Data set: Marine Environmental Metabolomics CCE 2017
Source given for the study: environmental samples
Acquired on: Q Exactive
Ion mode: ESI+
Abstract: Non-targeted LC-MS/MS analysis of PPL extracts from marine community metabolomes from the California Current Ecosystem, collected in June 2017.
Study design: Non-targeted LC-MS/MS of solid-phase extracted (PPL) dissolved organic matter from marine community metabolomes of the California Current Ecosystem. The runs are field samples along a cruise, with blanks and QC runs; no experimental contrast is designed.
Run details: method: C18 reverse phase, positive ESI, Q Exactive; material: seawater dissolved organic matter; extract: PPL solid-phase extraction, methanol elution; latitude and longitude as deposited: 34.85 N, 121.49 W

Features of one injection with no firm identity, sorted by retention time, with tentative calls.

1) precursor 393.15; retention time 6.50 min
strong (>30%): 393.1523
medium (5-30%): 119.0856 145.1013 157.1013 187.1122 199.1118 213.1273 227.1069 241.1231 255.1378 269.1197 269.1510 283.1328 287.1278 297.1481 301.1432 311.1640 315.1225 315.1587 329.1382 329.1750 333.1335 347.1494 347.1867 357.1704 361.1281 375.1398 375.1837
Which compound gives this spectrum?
Likely calcium adduct ion: CaC15H31NO6S+. Estimated probability 0.73.

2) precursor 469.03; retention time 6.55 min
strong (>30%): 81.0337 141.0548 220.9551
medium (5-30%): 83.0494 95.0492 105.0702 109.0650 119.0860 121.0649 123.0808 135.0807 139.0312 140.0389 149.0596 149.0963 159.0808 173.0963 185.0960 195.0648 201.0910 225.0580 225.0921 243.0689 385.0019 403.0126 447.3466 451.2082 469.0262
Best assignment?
Low-mass fragments fit 149.0963 C10H13O+, 141.0548 C7H9O3+, 135.0807 C9H11O+, 123.0808 C8H11O+, 121.0649 C8H9O+, 119.0860 C9H11+, 109.0650 C7H9O+, 105.0702 C8H9+, 95.0492 C6H7O+, 83.0494 C5H7O+, 81.0337 C5H5O+.

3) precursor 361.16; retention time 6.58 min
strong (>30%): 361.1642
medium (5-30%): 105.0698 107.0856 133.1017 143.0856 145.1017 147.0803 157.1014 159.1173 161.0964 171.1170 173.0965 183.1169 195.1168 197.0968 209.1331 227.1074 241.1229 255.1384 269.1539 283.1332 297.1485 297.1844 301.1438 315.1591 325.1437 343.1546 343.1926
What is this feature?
Low-mass fragments fit 143.0856 C11H11+, 107.0856 C8H11+, 105.0698 C8H9+.

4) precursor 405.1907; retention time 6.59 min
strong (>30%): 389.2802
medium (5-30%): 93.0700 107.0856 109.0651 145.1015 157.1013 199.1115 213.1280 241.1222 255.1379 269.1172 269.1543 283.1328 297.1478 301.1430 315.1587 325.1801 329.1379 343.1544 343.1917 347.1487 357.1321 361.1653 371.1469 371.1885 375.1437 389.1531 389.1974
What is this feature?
Low-mass fragments fit 109.0651 C7H9O+, 107.0856 C8H11+, 93.0700 C7H9+.

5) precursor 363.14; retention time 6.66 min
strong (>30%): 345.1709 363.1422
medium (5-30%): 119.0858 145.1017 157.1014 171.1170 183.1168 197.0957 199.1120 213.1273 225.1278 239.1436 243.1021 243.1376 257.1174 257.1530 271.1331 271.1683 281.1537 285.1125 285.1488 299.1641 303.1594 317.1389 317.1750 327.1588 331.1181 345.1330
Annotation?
Low-mass fragments fit 119.0858 C9H11+.

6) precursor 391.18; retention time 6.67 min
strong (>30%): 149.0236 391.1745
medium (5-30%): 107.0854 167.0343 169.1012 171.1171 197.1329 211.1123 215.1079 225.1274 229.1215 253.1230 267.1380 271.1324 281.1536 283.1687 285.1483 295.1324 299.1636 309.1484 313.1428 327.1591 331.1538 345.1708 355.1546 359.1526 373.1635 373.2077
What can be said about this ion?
Low-mass fragments fit 169.1012 C13H13+, 107.0854 C8H11+.

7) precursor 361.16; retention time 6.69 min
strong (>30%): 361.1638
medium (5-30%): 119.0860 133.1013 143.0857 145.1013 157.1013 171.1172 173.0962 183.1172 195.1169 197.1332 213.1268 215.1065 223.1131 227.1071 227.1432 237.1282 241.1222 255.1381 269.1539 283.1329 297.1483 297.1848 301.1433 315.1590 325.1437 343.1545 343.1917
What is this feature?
Low-mass fragments fit 143.0857 C11H11+, 119.0860 C9H11+.

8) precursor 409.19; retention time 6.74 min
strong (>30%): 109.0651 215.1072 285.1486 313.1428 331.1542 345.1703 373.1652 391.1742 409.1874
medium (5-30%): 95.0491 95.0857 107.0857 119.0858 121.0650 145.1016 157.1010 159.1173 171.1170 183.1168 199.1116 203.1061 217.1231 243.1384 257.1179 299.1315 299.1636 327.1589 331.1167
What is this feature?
Likely calcium adduct ion: CaC17H36NO5Cl+. Estimated probability 0.63.

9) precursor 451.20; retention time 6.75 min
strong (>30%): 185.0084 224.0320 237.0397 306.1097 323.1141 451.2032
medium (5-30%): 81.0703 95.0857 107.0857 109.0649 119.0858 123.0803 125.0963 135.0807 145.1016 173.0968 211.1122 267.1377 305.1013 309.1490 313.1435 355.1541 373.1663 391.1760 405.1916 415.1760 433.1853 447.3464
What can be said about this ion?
Low-mass fragments fit 135.0807 C9H11O+, 125.0963 C8H13O+, 123.0803 C8H11O+, 119.0858 C9H11+, 109.0649 C7H9O+, 107.0857 C8H11+, 95.0857 C7H11+, 81.0703 C6H9+.

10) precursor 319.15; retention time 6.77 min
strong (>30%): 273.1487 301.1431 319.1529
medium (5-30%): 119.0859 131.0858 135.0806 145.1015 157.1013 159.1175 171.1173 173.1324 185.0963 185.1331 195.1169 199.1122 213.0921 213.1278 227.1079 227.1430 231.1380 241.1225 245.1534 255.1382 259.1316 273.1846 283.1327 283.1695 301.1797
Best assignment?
Low-mass fragments fit 173.1324 C13H17+, 135.0806 C9H11O+, 131.0858 C10H11+, 119.0859 C9H11+.

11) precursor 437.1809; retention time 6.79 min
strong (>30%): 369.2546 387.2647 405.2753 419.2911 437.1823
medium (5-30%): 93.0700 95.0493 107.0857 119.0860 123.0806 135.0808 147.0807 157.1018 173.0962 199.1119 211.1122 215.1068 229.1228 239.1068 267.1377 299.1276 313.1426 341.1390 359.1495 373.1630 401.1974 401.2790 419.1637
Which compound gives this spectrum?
Low-mass fragments fit 135.0808 C9H11O+, 123.0806 C8H11O+, 119.0860 C9H11+, 107.0857 C8H11+, 95.0493 C6H7O+, 93.0700 C7H9+.

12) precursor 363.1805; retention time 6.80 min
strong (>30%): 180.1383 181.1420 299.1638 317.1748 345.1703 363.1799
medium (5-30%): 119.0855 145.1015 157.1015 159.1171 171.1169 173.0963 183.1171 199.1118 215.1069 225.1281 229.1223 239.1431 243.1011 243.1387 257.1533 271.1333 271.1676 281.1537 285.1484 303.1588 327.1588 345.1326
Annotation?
Low-mass fragments fit 119.0855 C9H11+.

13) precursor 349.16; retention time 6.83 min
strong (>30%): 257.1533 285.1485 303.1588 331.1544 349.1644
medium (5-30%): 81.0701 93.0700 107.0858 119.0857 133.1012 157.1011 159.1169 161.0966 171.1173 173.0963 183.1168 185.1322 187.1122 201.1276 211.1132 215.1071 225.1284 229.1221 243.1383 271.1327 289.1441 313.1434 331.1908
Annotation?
Likely calcium adduct ion: CaC14H31NO4S+. Estimated probability 0.56.

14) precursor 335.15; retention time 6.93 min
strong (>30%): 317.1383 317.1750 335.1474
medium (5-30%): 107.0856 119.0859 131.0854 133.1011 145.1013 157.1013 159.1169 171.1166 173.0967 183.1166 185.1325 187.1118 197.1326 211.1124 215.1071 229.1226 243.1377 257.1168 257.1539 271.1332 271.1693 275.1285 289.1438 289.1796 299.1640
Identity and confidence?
Low-mass fragments fit 131.0854 C10H11+, 119.0859 C9H11+, 107.0856 C8H11+.

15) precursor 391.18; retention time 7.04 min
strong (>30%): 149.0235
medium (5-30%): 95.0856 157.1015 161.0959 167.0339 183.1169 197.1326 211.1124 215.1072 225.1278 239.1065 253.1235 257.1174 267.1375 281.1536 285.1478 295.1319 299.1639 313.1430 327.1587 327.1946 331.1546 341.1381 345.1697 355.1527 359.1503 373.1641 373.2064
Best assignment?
Low-mass fragments fit 95.0856 C7H11+.

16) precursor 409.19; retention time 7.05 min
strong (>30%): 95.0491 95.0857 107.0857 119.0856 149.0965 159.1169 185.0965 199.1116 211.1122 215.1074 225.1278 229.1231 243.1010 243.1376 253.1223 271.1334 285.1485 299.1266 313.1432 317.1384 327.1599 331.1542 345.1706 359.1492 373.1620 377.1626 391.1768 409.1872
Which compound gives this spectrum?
Likely calcium adduct ion: CaC17H36NO5Cl+. Estimated probability 0.63.

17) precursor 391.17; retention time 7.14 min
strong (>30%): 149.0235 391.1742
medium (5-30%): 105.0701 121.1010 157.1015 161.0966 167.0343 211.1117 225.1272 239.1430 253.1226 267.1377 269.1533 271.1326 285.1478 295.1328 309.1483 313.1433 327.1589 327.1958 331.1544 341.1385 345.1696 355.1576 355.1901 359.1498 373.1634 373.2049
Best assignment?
Low-mass fragments fit 121.1010 C9H13+, 105.0701 C8H9+.

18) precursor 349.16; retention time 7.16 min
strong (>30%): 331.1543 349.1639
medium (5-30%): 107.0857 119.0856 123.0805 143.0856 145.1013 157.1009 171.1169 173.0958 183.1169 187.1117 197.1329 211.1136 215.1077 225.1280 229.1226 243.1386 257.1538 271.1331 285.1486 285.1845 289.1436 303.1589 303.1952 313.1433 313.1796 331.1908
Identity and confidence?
Likely calcium adduct ion: CaC14H31NO4S+. Estimated probability 0.56.

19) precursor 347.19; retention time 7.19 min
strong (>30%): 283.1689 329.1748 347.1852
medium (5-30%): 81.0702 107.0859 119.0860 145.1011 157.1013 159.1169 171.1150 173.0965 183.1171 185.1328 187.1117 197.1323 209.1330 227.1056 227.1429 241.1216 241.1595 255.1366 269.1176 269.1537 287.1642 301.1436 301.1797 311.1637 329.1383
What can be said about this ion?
Likely calcium adduct ion: CaC16H34NO2Cl+. Estimated probability 0.62.
